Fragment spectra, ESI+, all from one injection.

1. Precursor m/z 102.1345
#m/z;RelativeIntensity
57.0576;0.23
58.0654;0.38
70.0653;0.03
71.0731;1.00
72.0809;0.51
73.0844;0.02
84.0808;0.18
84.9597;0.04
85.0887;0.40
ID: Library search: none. No formula scored well. The spectrum may be mixed. RT = 28 s Energy setting: 32.

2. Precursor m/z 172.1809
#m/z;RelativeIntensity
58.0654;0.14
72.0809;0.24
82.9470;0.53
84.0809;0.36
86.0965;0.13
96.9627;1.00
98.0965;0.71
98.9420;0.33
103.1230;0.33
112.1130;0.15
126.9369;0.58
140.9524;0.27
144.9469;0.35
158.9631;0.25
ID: C9H22N3+; most likely C9H21N3 as [M+H]+. No structure assigned. Much of the strong signal is not assigned to this ion. RT = 28 s Energy setting: 32.

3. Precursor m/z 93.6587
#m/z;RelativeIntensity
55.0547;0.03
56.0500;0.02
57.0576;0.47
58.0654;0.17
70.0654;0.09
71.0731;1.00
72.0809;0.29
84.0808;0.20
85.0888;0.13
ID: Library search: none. No formula scored well. The spectrum may be mixed. RT = 29 s Energy setting: 32.

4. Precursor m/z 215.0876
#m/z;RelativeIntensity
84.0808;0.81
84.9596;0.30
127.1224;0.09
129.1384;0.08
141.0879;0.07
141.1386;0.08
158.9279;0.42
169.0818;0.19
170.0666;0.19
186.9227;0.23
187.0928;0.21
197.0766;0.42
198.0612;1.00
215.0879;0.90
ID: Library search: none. No formula scored well. Losses from the precursor: NH3 to 198.0612, H2O to 197.0766. The spectrum may be mixed. RT = 33 s Energy setting: 32.

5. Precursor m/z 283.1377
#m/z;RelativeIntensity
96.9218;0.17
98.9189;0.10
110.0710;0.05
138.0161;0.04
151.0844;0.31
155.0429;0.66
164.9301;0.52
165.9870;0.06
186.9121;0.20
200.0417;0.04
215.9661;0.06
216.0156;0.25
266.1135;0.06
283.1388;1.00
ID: The ion is C10H20N4NaO4+. This ion alone may not settle the call. RT = 36 s Energy setting: 32.

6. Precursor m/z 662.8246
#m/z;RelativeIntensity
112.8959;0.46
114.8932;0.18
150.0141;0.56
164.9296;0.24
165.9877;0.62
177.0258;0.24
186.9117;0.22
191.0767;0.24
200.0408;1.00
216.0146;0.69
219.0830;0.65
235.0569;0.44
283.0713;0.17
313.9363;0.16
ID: Likely inorganic or metal-containing ion. A better scan would help confirm this. Estimated probability 0.78. RT = 36 s Energy setting: 32.

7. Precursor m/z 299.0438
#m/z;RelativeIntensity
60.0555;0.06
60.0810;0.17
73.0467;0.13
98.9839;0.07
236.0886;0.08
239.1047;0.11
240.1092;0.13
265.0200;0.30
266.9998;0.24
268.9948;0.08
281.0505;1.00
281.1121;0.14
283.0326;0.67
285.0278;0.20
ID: The ion is C8H17KN2NaO4S+. This ion alone may not settle the call. RT = 38 s Energy setting: 32.

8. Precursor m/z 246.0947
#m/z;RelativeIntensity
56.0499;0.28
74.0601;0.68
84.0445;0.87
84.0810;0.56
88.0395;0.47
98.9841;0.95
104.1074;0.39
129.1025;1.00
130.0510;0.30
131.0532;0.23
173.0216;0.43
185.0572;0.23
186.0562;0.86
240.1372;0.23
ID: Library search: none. No formula scored well. Small ions: 104.1074 C5H14NO+, 88.0395 C3H6NO2+, 84.0810 C5H10N+, 84.0445 C4H6NO+, 74.0601 C3H8NO+, 56.0499 C3H6N+. RT = 38 s Energy setting: 32.

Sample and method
MS platform: Thermo Q Exactive HF-X Orbitrap
Run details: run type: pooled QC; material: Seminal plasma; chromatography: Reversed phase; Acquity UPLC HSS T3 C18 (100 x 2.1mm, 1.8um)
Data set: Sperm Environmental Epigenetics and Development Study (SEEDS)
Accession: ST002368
